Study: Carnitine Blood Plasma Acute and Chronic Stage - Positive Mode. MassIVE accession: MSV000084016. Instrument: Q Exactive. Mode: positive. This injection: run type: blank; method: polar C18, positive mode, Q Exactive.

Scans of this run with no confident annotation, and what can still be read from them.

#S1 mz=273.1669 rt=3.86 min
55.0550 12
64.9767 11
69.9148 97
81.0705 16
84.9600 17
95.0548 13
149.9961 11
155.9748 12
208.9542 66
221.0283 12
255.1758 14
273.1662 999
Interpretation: By mass alone: 81.0705 C6H9+, 55.0550 C4H7+. No confident formula. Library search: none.

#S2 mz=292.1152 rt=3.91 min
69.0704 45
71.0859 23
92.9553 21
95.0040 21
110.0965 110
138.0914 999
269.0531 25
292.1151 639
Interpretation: By mass alone: 110.0965 C7H12N+. Formula candidates: C8H23NO8P+, score 0.67; C13H19NNaO5+, score 0.11. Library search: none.

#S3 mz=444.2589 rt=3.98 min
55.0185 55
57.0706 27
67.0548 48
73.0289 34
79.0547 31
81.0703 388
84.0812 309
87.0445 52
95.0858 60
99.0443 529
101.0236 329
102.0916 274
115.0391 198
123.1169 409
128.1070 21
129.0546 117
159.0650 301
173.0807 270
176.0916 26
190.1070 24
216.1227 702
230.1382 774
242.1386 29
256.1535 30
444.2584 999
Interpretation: Tentative composition C22H38NO8+. (p = 0.69).
Structure candidates for C22H37NO8 [M+H]+, most likely first: CCOC(=O)CCC(=O)OCCN1C(C)(C)CC(OC(=O)CCC(=O)OC)CC1(C)C (in silico) 0.12; not listed 0.88

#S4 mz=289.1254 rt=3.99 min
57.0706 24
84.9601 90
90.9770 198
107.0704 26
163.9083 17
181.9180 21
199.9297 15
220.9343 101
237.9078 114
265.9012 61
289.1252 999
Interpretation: Tentative composition C11H22NaO7+. Another ion of the same compound would help confirm this.

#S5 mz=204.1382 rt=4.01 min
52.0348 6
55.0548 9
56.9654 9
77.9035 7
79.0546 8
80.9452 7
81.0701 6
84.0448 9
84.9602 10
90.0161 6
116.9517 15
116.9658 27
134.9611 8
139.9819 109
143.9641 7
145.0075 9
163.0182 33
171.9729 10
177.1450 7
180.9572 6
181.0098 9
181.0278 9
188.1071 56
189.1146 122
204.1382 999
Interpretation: Ion formula C13H18NO+; adduct and structure open.

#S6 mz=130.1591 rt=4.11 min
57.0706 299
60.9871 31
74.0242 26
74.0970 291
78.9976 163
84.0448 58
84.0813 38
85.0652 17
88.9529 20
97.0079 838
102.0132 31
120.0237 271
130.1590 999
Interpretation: Mass differences fit C4H8 to 74.0970. Tentative composition C8H20N+.

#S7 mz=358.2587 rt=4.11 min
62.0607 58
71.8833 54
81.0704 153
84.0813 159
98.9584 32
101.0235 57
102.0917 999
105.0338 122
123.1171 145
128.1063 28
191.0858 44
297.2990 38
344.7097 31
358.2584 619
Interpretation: Tentative composition C19H36NO5+. (p = 0.61).
Structure candidates for C19H35NO5 [M+H]+, most likely first: CCCCOC(=O)CCC(=O)OC1CC(C)(C)N(CCO)C(C)(C)C1 (in silico) 0.12; not listed 0.88

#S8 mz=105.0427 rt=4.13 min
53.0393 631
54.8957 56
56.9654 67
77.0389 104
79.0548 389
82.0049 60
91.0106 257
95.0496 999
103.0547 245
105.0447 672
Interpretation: By mass alone: 53.0393 C4H5+. No confident formula. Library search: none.

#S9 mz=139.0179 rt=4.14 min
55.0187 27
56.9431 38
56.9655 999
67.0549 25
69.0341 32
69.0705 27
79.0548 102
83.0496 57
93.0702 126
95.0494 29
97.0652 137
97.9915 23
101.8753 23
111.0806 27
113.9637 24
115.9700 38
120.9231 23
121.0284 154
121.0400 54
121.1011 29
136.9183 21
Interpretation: Likely calcium adduct ion: CaC4H7N2O+. This scan alone may not settle the call. (p = 0.77)

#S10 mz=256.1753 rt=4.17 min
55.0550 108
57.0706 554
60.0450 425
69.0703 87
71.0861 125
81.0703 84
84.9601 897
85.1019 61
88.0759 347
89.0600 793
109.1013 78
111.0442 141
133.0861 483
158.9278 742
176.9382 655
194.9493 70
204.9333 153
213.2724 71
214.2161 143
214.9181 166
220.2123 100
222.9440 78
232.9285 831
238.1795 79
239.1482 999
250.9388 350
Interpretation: Mass differences fit NH3 to 239.1482. Ion formula C10H26NO6+; adduct and structure open.

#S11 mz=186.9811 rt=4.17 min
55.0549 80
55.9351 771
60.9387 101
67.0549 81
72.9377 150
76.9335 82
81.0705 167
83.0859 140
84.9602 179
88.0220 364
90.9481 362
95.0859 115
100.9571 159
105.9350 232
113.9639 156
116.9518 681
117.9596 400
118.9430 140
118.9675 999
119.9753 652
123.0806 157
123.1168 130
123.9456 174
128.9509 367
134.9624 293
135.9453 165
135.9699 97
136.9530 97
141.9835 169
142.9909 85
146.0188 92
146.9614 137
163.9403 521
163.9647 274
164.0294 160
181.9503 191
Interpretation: Likely inorganic or metal-containing ion. (p = 0.80)

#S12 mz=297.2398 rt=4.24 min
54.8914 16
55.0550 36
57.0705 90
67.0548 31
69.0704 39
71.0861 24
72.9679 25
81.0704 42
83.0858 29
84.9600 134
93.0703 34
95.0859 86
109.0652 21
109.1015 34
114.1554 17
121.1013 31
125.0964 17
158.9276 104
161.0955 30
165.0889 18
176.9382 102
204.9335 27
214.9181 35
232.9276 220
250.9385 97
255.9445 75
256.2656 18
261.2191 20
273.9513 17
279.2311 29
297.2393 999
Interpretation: Mass differences fit H2O to 279.2311. By mass alone: 95.0859 C7H11+, 81.0704 C6H9+, 69.0704 C5H9+, 57.0705 C4H9+, 55.0550 C4H7+. No confident formula. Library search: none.

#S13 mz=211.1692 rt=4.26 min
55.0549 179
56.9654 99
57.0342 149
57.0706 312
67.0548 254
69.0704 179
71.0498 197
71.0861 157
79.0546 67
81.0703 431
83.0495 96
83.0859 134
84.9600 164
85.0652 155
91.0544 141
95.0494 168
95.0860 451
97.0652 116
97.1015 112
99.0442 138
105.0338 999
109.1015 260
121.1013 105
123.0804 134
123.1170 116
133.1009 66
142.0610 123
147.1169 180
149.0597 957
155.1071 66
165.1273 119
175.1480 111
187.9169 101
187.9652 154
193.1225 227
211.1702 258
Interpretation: Mass differences fit 2 H2O to 175.1480, C2H6O to 165.1273. Ion C13H23O2+, likely [M+H]+ of C13H22O2; structure open. (p = 0.81)

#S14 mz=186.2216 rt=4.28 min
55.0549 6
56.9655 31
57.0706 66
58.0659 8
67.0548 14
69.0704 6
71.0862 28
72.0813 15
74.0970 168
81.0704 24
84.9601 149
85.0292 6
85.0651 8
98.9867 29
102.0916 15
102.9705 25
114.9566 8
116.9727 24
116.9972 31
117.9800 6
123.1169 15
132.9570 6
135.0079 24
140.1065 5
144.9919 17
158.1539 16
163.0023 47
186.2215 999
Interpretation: Tentative composition C12H28N+.

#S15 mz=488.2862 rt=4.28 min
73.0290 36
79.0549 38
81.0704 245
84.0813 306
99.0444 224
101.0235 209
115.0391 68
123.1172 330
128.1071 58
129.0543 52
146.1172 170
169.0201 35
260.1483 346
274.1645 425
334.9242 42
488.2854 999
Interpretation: Tentative composition C24H42NO9+. (p = 0.51)

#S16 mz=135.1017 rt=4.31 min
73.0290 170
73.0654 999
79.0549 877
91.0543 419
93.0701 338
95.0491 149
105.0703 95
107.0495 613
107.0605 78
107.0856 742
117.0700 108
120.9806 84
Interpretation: [M+H]+ of C6H14O3, probably 2-(2-Ethoxyethoxy)ethanol, CCOCCOCCO.
